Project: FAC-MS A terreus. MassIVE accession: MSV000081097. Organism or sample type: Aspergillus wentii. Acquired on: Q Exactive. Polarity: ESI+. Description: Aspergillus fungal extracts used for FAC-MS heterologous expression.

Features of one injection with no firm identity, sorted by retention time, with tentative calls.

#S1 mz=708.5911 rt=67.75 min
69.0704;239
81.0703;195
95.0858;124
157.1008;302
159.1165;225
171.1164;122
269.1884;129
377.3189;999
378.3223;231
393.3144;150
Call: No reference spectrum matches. Formula: undetermined. By mass alone: 171.1164 C13H15+, 159.1165 C12H15+, 157.1008 C12H13+, 95.0858 C7H11+.

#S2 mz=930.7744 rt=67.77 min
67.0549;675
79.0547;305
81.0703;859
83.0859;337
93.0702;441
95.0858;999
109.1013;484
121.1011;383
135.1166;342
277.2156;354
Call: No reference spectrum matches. Formula: undetermined. By mass alone: 135.1166 C10H15+, 109.1013 C8H13+, 95.0858 C7H11+, 93.0702 C7H9+.

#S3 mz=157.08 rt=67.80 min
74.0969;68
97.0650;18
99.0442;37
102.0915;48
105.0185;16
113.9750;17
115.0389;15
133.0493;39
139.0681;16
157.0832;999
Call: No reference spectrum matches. Formula: undetermined.

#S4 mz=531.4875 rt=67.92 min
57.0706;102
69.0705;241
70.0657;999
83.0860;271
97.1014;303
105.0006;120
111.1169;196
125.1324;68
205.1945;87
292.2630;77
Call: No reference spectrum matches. Formula: undetermined. By mass alone: 125.1324 C9H17+, 111.1169 C8H15+, 97.1014 C7H13+.

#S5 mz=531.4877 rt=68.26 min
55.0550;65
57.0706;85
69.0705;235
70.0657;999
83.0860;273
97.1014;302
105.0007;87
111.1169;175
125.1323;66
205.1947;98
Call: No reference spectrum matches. Formula: undetermined. By mass alone: 125.1323 C9H17+, 111.1169 C8H15+, 97.1014 C7H13+.

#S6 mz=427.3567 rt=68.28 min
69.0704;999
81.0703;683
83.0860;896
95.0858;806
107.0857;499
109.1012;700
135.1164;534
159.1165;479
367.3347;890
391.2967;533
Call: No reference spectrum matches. Formula: undetermined. By mass alone: 159.1165 C12H15+, 135.1164 C10H15+, 109.1012 C8H13+, 107.0857 C8H11+, 95.0858 C7H11+.

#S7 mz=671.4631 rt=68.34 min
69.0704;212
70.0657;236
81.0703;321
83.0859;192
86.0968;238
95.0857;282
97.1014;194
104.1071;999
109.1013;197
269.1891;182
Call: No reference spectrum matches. Formula: undetermined. By mass alone: 109.1013 C8H13+, 104.1071 C5H14NO+, 97.1014 C7H13+, 95.0857 C7H11+, 86.0968 C5H12N+. Commonly read as 104.1071 (choline), 86.0968 (leucine or isoleucine immonium), though other structures fit.

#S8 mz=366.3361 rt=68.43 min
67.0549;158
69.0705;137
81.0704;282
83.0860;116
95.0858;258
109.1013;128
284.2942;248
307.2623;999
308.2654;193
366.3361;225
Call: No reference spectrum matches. Formula: undetermined. By mass alone: 109.1013 C8H13+, 95.0858 C7H11+.

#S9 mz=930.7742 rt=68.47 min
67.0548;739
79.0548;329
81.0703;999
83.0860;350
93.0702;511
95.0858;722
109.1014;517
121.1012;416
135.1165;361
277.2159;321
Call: Ion formula probably C57H102NO8+. What was isolated is the M+2 isotope of that ion. Confidence 0.53.

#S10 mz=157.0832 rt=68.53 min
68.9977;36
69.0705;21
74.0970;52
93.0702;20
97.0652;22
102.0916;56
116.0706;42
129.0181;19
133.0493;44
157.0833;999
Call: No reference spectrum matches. Formula: undetermined. By mass alone: 116.0706 C5H10NO2+.

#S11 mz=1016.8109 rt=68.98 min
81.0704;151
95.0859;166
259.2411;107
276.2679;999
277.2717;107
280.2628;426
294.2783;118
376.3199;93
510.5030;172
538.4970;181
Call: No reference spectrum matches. Formula: undetermined. By mass alone: 95.0859 C7H11+.

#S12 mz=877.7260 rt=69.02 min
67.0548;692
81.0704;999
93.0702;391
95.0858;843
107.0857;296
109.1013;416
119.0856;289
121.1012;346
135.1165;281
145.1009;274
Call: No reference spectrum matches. Formula: undetermined. By mass alone: 119.0856 C9H11+, 109.1013 C8H13+, 107.0857 C8H11+, 95.0858 C7H11+, 93.0702 C7H9+.

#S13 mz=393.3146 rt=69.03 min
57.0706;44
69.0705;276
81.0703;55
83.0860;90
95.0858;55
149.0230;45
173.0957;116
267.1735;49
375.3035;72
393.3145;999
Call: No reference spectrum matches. Formula: undetermined. By mass alone: 95.0858 C7H11+.

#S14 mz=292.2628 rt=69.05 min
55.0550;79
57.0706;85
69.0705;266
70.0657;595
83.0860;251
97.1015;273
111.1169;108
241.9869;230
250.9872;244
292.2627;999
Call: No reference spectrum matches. Formula: undetermined. By mass alone: 111.1169 C8H15+, 97.1015 C7H13+.

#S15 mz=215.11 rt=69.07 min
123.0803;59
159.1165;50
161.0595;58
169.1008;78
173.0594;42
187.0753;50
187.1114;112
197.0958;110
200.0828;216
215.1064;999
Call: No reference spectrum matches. Formula: undetermined. By mass alone: 123.0803 C8H11O+.

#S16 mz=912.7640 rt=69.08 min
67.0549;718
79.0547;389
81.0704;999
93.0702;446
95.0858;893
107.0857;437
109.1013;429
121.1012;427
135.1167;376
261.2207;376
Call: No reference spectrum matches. Formula: undetermined. By mass alone: 135.1167 C10H15+, 109.1013 C8H13+, 107.0857 C8H11+, 95.0858 C7H11+, 93.0702 C7H9+.

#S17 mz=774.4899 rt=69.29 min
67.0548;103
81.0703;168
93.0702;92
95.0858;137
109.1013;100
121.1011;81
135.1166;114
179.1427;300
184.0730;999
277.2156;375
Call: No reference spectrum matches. Formula: undetermined. By mass alone: 135.1166 C10H15+, 109.1013 C8H13+, 95.0858 C7H11+, 93.0702 C7H9+.

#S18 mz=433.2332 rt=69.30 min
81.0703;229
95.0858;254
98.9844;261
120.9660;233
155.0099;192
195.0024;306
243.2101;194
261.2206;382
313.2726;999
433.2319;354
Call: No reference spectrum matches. Formula: undetermined. By mass alone: 95.0858 C7H11+.

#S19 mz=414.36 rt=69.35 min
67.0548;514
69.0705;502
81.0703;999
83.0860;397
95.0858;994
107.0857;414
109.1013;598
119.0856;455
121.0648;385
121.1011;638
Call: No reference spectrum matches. Formula: undetermined. By mass alone: 121.0648 C8H9O+, 119.0856 C9H11+, 109.1013 C8H13+, 107.0857 C8H11+, 95.0858 C7H11+.

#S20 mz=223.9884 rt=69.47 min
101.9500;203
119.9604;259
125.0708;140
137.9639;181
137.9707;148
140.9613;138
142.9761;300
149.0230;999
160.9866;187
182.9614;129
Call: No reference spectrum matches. Formula: undetermined.

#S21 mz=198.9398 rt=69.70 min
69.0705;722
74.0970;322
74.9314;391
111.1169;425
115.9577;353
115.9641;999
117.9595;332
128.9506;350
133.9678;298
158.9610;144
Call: Reads as inorganic or metal-containing ion. Confidence 0.65.

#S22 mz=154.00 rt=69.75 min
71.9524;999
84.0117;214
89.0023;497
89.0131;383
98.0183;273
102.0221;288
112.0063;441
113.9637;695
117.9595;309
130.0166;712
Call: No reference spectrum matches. Formula: undetermined.

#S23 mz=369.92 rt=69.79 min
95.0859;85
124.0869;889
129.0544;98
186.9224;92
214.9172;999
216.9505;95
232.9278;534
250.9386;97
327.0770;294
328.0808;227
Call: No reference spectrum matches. Formula: undetermined. By mass alone: 129.0544 C6H9O3+, 124.0869 C6H10N3+, 95.0859 C7H11+.

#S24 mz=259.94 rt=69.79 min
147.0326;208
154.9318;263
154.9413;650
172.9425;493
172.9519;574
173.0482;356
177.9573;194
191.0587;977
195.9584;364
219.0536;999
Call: Reads as inorganic or metal-containing ion. Confidence 0.65.

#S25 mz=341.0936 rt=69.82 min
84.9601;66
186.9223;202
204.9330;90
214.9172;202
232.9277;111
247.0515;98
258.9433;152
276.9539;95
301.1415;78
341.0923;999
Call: Reads as metal adduct ion. Confidence 0.58.

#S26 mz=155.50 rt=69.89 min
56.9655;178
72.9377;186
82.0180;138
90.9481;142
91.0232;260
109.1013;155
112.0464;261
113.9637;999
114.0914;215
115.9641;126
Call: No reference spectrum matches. Formula: undetermined.

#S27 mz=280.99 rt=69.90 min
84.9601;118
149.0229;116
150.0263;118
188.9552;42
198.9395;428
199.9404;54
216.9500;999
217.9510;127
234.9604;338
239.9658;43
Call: Reads as inorganic or metal-containing ion. Confidence 0.80.

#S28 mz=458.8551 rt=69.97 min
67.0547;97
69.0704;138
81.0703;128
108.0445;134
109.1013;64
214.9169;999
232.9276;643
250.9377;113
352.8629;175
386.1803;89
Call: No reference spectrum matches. Formula: undetermined. By mass alone: 109.1013 C8H13+, 108.0445 C6H6NO+.

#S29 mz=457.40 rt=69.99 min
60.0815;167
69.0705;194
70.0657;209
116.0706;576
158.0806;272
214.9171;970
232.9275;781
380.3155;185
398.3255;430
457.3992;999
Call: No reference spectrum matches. Formula: undetermined. By mass alone: 158.0806 C7H12NO3+, 116.0706 C5H10NO2+.

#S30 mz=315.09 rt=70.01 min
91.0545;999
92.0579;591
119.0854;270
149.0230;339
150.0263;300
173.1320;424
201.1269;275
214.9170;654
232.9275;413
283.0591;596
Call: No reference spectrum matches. Formula: undetermined. By mass alone: 173.1320 C13H17+, 119.0854 C9H11+, 91.0545 C7H7+. Commonly read as 91.0545 (benzyl or tropylium), though other structures fit.
